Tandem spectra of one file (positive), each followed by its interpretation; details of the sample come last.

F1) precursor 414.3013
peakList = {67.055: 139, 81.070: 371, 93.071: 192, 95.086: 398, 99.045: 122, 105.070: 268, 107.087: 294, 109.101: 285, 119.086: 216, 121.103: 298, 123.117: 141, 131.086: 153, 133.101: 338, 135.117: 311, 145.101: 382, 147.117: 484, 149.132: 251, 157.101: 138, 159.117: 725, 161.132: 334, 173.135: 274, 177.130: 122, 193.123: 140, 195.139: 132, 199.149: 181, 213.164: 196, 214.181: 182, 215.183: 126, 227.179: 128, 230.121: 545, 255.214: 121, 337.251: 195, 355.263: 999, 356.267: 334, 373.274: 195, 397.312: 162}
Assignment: [M+H-2H2O]+ of C26H43NO5; a weak lead is Glycoursodeoxycholic acid, CC(CCC(=O)NCC(=O)O)C1CCC2C3C(O)CC4CC(O)CCC4(C)C3CCC12C or something close to it. Retention time: 4.2 min.
Peaks:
  m/z 373.274 C24H37O3+
  m/z 355.263 C24H35O2+
  m/z 337.251 C24H33O+
  m/z 227.179 C17H23+
  m/z 214.181 C12H24NO2+
  m/z 213.164 C16H21+
  m/z 199.149 C15H19+
  m/z 195.139 C12H19O2+
  m/z 193.123 C12H17O2+
  m/z 161.132 C12H17+
  m/z 159.117 C12H15+
  m/z 157.101 C12H13+
  m/z 149.132 C11H17+
  m/z 147.117 C11H15+
  m/z 145.101 C11H13+
  m/z 135.117 C10H15+
  m/z 133.101 C10H13+
  m/z 131.086 C10H11+
  m/z 123.117 C9H15+
  m/z 119.086 C9H11+
  m/z 109.101 C8H13+
  m/z 105.070 C8H9+
  m/z 99.045 C5H7O2+
  m/z 95.086 C7H11+
  m/z 93.071 C7H9+
  m/z 81.070 C6H9+
  m/z 67.055 C5H7+
Possible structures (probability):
  Glycoursodeoxycholic acid, CC(CCC(=O)NCC(=O)O)C1CCC2C3C(O)CC4CC(O)CCC4(C)C3CCC12C as [M+H-2H2O]+: 20%
  Glycohyodeoxycholic acid, CC(CCC(=O)NCC(=O)O)C1CCC2C3CC(O)C4CC(O)CCC4(C)C3CCC12C as [M+H-2H2O]+: 8%
  CC(CCC(=O)O)C1CCC2C3C(O)CC4CC(OC(=O)CN)CCC4(C)C3CCC12C as [M+H-2H2O]+: 7%
  CC(CCC(=O)NCC(=O)O)C1CCC2C3CC=C4CC(O)CCC4(C)C3CCC12C as [M+H-H2O]+: 4%
  other: 61%

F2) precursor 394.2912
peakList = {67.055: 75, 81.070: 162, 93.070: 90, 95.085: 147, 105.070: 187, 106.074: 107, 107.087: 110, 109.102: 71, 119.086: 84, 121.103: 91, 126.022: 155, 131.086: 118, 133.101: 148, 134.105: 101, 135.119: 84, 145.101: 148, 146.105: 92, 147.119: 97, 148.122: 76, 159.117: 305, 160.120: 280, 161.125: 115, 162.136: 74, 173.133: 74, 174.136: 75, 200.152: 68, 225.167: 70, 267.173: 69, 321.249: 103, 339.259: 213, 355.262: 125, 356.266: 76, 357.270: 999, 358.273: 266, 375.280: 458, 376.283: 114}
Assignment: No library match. No confident formula. Small ions: 173.133 C13H17+, 159.117 C12H15+, 145.101 C11H13+, 133.101 C10H13+, 131.086 C10H11+, 119.086 C9H11+, 107.087 C8H11+, 105.070 C8H9+, 95.085 C7H11+, 93.070 C7H9+, 81.070 C6H9+, 67.055 C5H7+. Retention time: 4.2 min.

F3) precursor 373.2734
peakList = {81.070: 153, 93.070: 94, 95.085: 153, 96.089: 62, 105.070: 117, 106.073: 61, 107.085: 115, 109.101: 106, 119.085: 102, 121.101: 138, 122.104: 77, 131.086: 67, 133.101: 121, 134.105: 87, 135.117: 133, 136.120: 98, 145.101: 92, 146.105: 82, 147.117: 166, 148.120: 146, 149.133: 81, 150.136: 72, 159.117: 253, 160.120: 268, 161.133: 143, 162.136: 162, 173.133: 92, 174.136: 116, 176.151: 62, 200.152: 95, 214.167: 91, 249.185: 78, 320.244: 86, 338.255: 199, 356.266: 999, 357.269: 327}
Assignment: Ion formula probably C24H37O3+. Some main peaks are unassigned, so the spectrum may be mixed. Retention time: 4.1 min.

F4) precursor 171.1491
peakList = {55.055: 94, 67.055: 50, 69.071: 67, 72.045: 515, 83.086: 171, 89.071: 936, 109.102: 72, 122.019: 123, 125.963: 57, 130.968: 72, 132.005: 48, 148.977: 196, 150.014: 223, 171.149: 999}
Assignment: Tentatively 3-Cyclohexyl-1,1-dimethylurea, CN(C)C(=O)NC1CCCCC1 (C9H18N2O, [M+H]+). Retention time: 4.2 min.
Peaks:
  m/z 171.149 C9H19N2O+ precursor
  m/z 109.102 C8H13+
  m/z 89.071 C3H9N2O+
  m/z 83.086 C6H11+
  m/z 72.045 C3H6NO+
  m/z 69.071 C5H9+
  m/z 67.055 C5H7+
  m/z 55.055 C4H7+
Possible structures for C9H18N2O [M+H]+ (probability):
  3-Cyclohexyl-1,1-dimethylurea, CN(C)C(=O)NC1CCCCC1: 62%
  other: 38%

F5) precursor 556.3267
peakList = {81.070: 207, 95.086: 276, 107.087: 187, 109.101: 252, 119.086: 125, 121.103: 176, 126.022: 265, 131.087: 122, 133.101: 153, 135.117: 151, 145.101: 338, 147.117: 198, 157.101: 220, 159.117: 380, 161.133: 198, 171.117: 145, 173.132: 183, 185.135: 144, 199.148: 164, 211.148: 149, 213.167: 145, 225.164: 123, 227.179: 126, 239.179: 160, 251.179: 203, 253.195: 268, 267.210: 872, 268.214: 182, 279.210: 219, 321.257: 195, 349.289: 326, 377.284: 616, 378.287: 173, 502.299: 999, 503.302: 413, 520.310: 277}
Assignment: Likely formula C29H49NO7S ([M+H]+, ion C29H50NO7S+). Retention time: 4.1 min.
Peaks:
  m/z 520.310 C29H46NO5S+
  m/z 502.299 C29H44NO4S+
  m/z 377.284 C27H37O+
  m/z 349.289 C26H37+
  m/z 279.210 C21H27+
  m/z 267.210 C20H27+
  m/z 253.195 C19H25+
  m/z 251.179 C19H23+
  m/z 239.179 C18H23+
  m/z 227.179 C17H23+
  m/z 225.164 C17H21+
  m/z 213.167 C13H25S+
  m/z 211.148 C16H19+
  m/z 199.148 C15H19+
  m/z 185.135 C11H21S+
  m/z 173.132 C13H17+
  m/z 171.117 C13H15+
  m/z 161.133 C12H17+
  m/z 159.117 C12H15+
  m/z 157.101 C12H13+
  m/z 147.117 C11H15+
  m/z 145.101 C11H13+
  m/z 135.117 C10H15+
  m/z 133.101 C10H13+
  m/z 126.022 C2H8NO3S+
  m/z 119.086 C9H11+
  m/z 109.101 C8H13+
  m/z 95.086 C7H11+
  m/z 81.070 C6H9+

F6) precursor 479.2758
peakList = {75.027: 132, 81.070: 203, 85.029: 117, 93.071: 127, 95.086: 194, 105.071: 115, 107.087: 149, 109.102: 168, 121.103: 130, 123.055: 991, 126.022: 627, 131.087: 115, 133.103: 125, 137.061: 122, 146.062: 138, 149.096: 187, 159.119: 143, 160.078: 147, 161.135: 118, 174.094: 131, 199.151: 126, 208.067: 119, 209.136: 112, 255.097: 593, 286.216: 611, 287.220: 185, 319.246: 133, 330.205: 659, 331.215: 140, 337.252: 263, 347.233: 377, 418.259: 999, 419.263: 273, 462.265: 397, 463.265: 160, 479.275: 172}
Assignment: Ion formula probably C25H39N2O7+. A better scan would help confirm this. Retention time: 4.1 min.
Peaks:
  m/z 479.275 C25H39N2O7+ precursor
  m/z 418.259 C24H36NO5+
  m/z 347.233 C20H31N2O3+
  m/z 337.252 C24H33O+
  m/z 330.205 C20H28NO3+
  m/z 319.246 C17H35O5+
  m/z 286.216 C19H28NO+
  m/z 255.097 C11H15N2O5+
  m/z 149.096 C10H13O+
  m/z 123.055 C6H7N2O+
  m/z 107.087 C8H11+
  m/z 105.071 C8H9+
  m/z 95.086 C7H11+
  m/z 93.071 C7H9+
  m/z 85.029 C4H5O2+
  m/z 81.070 C6H9+

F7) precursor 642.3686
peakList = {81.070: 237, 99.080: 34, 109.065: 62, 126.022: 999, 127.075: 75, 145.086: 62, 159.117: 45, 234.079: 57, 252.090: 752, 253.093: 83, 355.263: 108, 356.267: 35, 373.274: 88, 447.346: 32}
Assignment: Ion formula probably C33H56NO9S+. Retention time: 4.1 min.
Peaks:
  m/z 373.274 C24H37O3+
  m/z 355.263 C24H35O2+
  m/z 252.090 C9H18NO5S+
  m/z 234.079 C9H16NO4S+
  m/z 159.117 C12H15+
  m/z 145.086 C7H13O3+
  m/z 127.075 C7H11O2+
  m/z 126.022 C2H8NO3S+
  m/z 109.065 C7H9O+
  m/z 81.070 C6H9+

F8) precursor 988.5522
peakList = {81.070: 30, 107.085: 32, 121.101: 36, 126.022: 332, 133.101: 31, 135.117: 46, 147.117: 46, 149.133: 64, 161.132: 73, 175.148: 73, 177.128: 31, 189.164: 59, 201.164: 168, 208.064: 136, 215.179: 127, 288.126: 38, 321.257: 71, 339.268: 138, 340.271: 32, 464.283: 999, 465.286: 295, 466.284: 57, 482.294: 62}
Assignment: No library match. No confident formula. Small ions: 161.132 C12H17+, 149.133 C11H17+. Retention time: 4.1 min.

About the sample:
Sample origin: Mus musculus
Acquired on: Q-Exactive
Study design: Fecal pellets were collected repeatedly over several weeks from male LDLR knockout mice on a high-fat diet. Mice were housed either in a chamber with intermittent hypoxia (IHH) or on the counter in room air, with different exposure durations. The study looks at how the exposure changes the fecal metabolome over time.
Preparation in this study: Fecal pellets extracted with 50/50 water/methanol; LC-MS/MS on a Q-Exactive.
Extract: 50/50 water/methanol
Latitude and longitude as deposited: 32.84 N, 117.26 W
Material: feces
Treatment: room air control
Time: collection 12
Setting: On counter
Cage: 3
Medium: high-fat diet
Dose: 8 weeks
Genotype: LDLR knockout
Data set: Mouse Fecal Metabolites
Keywords: Mouse, Fecal, Feces
